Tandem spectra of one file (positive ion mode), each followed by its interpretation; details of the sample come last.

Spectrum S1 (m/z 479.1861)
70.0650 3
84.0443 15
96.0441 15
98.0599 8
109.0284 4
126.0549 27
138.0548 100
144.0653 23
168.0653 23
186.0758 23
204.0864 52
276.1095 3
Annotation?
[M+H-H2O]+ of C19H32N2O13; probably (NAG)(NAM)-None, CC(=O)NC1C(OC2C(CO)OC(O)C(NC(C)=O)C2OC(C)C(=O)O)OC(CO)C(O)C1O or a near isomer. tR 88 s.
Assigned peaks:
84.0443 C4H6NO+
96.0441 C5H6NO+
98.0599 C5H8NO+
109.0284 C6H5O2+
126.0549 C6H8NO2+
138.0548 C7H8NO2+
144.0653 C6H10NO3+
168.0653 C8H10NO3+
186.0758 C8H12NO4+
204.0864 C8H14NO5+
Ranked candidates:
(NAG)(NAM)-None, CC(=O)NC1C(OC2C(CO)OC(O)C(NC(C)=O)C2OC(C)C(=O)O)OC(CO)C(O)C1O as [M+H-H2O]+, p=0.48
(NAG)(anNAM)-None, CC(=O)NC1C(OC2C3COC(O3)C(NC(C)=O)C2OC(C)C(=O)O)OC(CO)C(O)C1O as [M+H]+, p=0.07
beta-MurNAc-(1->4)-GlcpNAc, CC(=O)NC1C(O)OC(CO)C(OC2OC(CO)C(O)C(OC(C)C(=O)O)C2NC(C)=O)C1O as [M+H-H2O]+, p=0.07
CC(=O)NC1C(OC(=O)C(C)OC2C(O)C(CO)OC(O)C2NC(C)=O)OC(CO)C(O)C1O as [M+H-H2O]+, p=0.03
something else, p=0.35

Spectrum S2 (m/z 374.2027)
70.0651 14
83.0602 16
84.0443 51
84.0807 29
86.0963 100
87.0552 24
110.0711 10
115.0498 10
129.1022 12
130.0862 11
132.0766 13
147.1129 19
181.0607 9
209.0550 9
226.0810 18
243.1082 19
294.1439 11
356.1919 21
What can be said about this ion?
Tentatively Asn-Gln-Ile, CCC(C)C(NC(=O)C(CCC(N)=O)NC(=O)C(N)CC(N)=O)C(=O)O or a related isomer (C15H27N5O6, [M+H]+). Class: Polypeptides. tR 147 s.
Assigned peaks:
70.0651 C4H8N+
83.0602 C4H7N2+
84.0443 C4H6NO+
84.0807 C5H10N+
86.0963 C5H12N+
87.0552 C3H7N2O+
110.0711 C5H8N3+
115.0498 C4H7N2O2+
129.1022 C6H13N2O+
130.0862 C6H12NO2+
132.0766 C4H10N3O2+
147.1129 C6H15N2O2+
181.0607 C8H9N2O3+
226.0810 C9H12N3O4+
243.1082 C9H15N4O4+
294.1439 C14H20N3O4+ (loss of CH8N2O2)
356.1919 C15H26N5O5+ (loss of H2O)
Ranked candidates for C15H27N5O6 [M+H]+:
Asn-Gln-Ile, CCC(C)C(NC(=O)C(CCC(N)=O)NC(=O)C(N)CC(N)=O)C(=O)O, p=0.35
Asn-Gln-Leu, CC(C)CC(NC(=O)C(CCC(N)=O)NC(=O)C(N)CC(N)=O)C(=O)O, p=0.06
something else, p=0.59

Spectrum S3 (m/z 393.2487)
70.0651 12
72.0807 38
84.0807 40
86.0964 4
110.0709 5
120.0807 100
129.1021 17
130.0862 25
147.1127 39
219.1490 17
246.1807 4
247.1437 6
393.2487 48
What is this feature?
Tentatively valylphenylalanyllysine, CC(C)C(N)C(=O)NC(Cc1ccccc1)C(=O)NC(CCCCN)C(=O)O or a related isomer (C20H32N4O4, [M+H]+). Class: Polypeptides. tR 84 s.
Assigned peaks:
70.0651 C4H8N+
72.0807 C4H10N+
84.0807 C5H10N+
86.0964 C5H12N+
110.0709 C5H8N3+
120.0807 C8H10N+
129.1021 C6H13N2O+
130.0862 C6H12NO2+
147.1127 C6H15N2O2+
219.1490 C13H19N2O+
246.1807 C11H24N3O3+
247.1437 C14H19N2O2+
393.2487 precursor
Ranked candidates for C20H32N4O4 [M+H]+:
valylphenylalanyllysine, CC(C)C(N)C(=O)NC(Cc1ccccc1)C(=O)NC(CCCCN)C(=O)O, p=0.68
something else, p=0.32

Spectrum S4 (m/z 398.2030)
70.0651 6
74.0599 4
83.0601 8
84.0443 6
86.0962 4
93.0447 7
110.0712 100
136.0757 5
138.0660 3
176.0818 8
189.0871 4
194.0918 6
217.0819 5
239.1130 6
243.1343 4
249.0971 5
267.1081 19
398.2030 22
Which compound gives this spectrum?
C17H28N5O6+; most likely C17H27N5O6 as [M+H]+. No structure assigned. Class: Polypeptides. tR 80 s.
Assigned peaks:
70.0651 C4H8N+
83.0601 C4H7N2+
84.0443 C4H6NO+
86.0962 C5H12N+
93.0447 C5H5N2+
110.0712 C5H8N3+
136.0757 C8H10NO+
176.0818 C9H10N3O+
189.0871 C7H13N2O4+
194.0918 C9H12N3O2+
217.0819 C8H13N2O5+
239.1130 C10H15N4O3+
243.1343 C11H19N2O4+
249.0971 C11H13N4O3+
267.1081 C11H15N4O4+
398.2030 precursor
Ranked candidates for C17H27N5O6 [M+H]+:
CCC(C)C(NC(=O)C(CCC(=O)O)NC(=O)C(N)Cc1cnc[nH]1)C(=O)O, p=0.08
CC(C)CC(NC(=O)C(CCC(=O)O)NC(=O)C(N)Cc1cnc[nH]1)C(=O)O, p=0.06
something else, p=0.86

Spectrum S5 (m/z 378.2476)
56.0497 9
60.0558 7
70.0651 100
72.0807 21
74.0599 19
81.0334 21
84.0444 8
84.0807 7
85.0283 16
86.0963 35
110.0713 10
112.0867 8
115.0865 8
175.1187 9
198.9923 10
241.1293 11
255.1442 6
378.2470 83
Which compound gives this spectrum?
Fragments with one fitting formula: 115.0865 C5H11N2O+, 112.0867 C5H10N3+, 110.0713 C5H8N3+, 86.0963 C5H12N+, 85.0283 C4H5O2+, 84.0807 C5H10N+, 84.0444 C4H6NO+, 81.0334 C5H5O+, 74.0599 C3H8NO+, 72.0807 C4H10N+, 70.0651 C4H8N+, 56.0497 C3H6N+. Candidate ion formulas, none certain: C18H36NO7+ (61% of fragment height). tR 197 s.

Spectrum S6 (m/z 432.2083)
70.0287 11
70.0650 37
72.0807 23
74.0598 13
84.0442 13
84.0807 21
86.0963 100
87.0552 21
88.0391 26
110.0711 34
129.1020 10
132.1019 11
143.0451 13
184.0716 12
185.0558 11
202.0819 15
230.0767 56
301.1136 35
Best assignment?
Fragments with one fitting formula: 143.0451 C5H7N2O3+, 132.1019 C6H14NO2+, 129.1020 C6H13N2O+, 110.0711 C5H8N3+, 88.0391 C3H6NO2+, 87.0552 C3H7N2O+, 86.0963 C5H12N+, 84.0807 C5H10N+, 84.0442 C4H6NO+, 74.0598 C3H8NO+, 72.0807 C4H10N+, 70.0650 C4H8N+, 70.0287 C3H4NO+. tR 195 s.

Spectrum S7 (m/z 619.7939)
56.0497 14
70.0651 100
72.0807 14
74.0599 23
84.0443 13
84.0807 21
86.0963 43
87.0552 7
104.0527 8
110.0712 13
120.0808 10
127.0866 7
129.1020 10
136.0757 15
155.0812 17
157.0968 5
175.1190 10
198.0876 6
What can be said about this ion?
Fragments with one fitting formula: 157.0968 C7H13N2O2+, 155.0812 C7H11N2O2+, 136.0757 C8H10NO+, 129.1020 C6H13N2O+, 127.0866 C6H11N2O+, 120.0808 C8H10N+, 110.0712 C5H8N3+, 87.0552 C3H7N2O+, 86.0963 C5H12N+, 84.0807 C5H10N+, 84.0443 C4H6NO+, 74.0599 C3H8NO+, 72.0807 C4H10N+, 70.0651 C4H8N+, 56.0497 C3H6N+. tR 227 s.

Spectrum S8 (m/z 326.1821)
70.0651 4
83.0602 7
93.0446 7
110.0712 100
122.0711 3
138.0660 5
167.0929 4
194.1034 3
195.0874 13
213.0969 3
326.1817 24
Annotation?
C14H24N5O4+; most likely C14H23N5O4 as [M+H]+. No structure assigned. tR 72 s.
Assigned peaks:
70.0651 C4H8N+
83.0602 C4H7N2+
93.0446 C5H5N2+
110.0712 C5H8N3+
138.0660 C6H8N3O+
195.0874 C8H11N4O2+
326.1817 precursor
Ranked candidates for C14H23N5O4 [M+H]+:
CC(C)CC(NC(=O)CNC(=O)C(N)Cc1cnc[nH]1)C(=O)O, p=0.06
CCC(C)C(NC(=O)CNC(=O)C(N)Cc1cnc[nH]1)C(=O)O, p=0.05
something else, p=0.89

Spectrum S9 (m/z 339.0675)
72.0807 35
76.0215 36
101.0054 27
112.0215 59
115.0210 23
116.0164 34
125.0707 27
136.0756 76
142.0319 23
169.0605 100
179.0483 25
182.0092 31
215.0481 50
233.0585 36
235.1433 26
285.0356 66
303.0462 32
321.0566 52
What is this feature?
Losses from the precursor: H2O to 321.0566, 2 H2O to 303.0462, 3 H2O to 285.0356. Fragments with one fitting formula: 136.0756 C8H10NO+, 125.0707 C6H9N2O+, 72.0807 C4H10N+. Candidate ion formulas, none certain: C11H19N2O6S2+ (96% of fragment height). tR 75 s.

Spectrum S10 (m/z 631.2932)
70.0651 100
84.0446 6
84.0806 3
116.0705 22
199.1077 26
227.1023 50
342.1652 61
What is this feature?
Best ion formula, uncertain: C26H43N6O12+. tR 72 s.
Assigned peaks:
70.0651 C4H8N+
84.0446 C4H6NO+
116.0705 C5H10NO2+
199.1077 C9H15N2O3+
227.1023 C10H15N2O4+
342.1652 C15H24N3O6+

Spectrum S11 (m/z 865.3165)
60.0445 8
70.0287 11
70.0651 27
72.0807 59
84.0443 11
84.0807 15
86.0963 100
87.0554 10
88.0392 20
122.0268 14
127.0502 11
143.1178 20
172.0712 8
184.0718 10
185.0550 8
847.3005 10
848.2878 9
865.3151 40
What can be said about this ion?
Fragments with one fitting formula: 172.0712 C6H10N3O3+, 143.1178 C7H15N2O+, 127.0502 C5H7N2O2+, 88.0392 C3H6NO2+, 87.0554 C3H7N2O+, 86.0963 C5H12N+, 84.0807 C5H10N+, 84.0443 C4H6NO+, 72.0807 C4H10N+, 70.0651 C4H8N+, 70.0287 C3H4NO+, 60.0445 C2H6NO+. tR 203 s.

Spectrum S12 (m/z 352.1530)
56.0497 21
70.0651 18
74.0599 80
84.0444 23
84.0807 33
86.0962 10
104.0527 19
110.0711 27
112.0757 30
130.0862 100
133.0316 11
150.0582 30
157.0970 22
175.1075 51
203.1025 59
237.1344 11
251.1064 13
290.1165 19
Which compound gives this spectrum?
[M+H]+ of C13H25N3O6S; probably Thr-Thr-Met, CSCCC(NC(=O)C(NC(=O)C(N)C(C)O)C(C)O)C(=O)O or a near isomer. tR 84 s.
Assigned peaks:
56.0497 C3H6N+
70.0651 C4H8N+
74.0599 C3H8NO+
84.0444 C4H6NO+
84.0807 C5H10N+
86.0962 C5H12N+
104.0527 C4H10NS+
110.0711 C5H8N3+
112.0757 C6H10NO+
130.0862 C6H12NO2+
133.0316 C5H9O2S+
150.0582 C5H12NO2S+
157.0970 C7H13N2O2+
175.1075 C7H15N2O3+
203.1025 C8H15N2O4+
251.1064 C9H19N2O4S+
290.1165 C11H20N3O4S+ (loss of C2H6O2)
Ranked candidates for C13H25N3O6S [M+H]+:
Thr-Thr-Met, CSCCC(NC(=O)C(NC(=O)C(N)C(C)O)C(C)O)C(=O)O, p=0.71
something else, p=0.29

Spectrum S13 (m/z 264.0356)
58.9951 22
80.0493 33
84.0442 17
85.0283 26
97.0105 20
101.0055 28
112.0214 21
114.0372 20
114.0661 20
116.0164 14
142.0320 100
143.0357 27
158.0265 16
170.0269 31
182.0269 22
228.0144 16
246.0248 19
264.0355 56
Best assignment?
Best ion formula, uncertain: C9H14NO4S2+. tR 78 s.
Assigned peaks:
58.9951 C2H3S+
80.0493 C5H6N+
84.0442 C4H6NO+
85.0283 C4H5O2+
97.0105 C5H5S+
101.0055 C4H5OS+
112.0214 C5H6NS+
114.0372 C5H8NS+
116.0164 C4H6NOS+
142.0320 C6H8NOS+
158.0265 C6H8NO2S+
170.0269 C7H8NO2S+ (loss of C2H6O2S)
182.0269 C8H8NO2S+ (loss of CH6O2S)
228.0144 C9H10NO2S2+ (loss of 2 H2O)
246.0248 C9H12NO3S2+ (loss of H2O)
264.0355 precursor

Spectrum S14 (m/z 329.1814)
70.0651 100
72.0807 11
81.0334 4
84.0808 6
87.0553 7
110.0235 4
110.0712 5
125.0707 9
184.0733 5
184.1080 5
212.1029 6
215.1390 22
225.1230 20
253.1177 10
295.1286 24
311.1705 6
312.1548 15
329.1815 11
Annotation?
[M+H]+ of C14H24N4O5; probably Asn-Pro-Val, CC(C)C(NC(=O)C1CCCN1C(=O)C(N)CC(N)=O)C(=O)O or a near isomer. tR 109 s.
Assigned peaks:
70.0651 C4H8N+
72.0807 C4H10N+
81.0334 C5H5O+
84.0808 C5H10N+
87.0553 C3H7N2O+
110.0235 C5H4NO2+
110.0712 C5H8N3+
125.0707 C6H9N2O+
184.1080 C8H14N3O2+
212.1029 C9H14N3O3+
215.1390 C10H19N2O3+
225.1230 C11H17N2O3+
253.1177 C12H17N2O4+ (loss of C2H8N2O)
311.1705 C14H23N4O4+ (loss of H2O)
312.1548 C14H22N3O5+ (loss of NH3)
329.1815 precursor
Ranked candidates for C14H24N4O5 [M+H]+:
Asn-Pro-Val, CC(C)C(NC(=O)C1CCCN1C(=O)C(N)CC(N)=O)C(=O)O, p=0.70
something else, p=0.30

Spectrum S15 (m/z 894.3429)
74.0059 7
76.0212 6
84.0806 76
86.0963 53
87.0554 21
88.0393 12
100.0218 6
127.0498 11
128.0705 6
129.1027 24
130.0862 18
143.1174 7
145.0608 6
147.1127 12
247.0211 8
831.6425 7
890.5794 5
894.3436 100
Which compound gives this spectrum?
Fragments with one fitting formula: 147.1127 C6H15N2O2+, 145.0608 C5H9N2O3+, 130.0862 C6H12NO2+, 129.1027 C6H13N2O+, 128.0705 C6H10NO2+, 127.0498 C5H7N2O2+, 88.0393 C3H6NO2+, 87.0554 C3H7N2O+, 86.0963 C5H12N+, 84.0806 C5H10N+. tR 82 s.

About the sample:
Source: Mus musculus
Instrument: Q Exactive
This injection: extract: 70% methanol; material: cecum
Dataset: BAAT knockout mouse metabolome
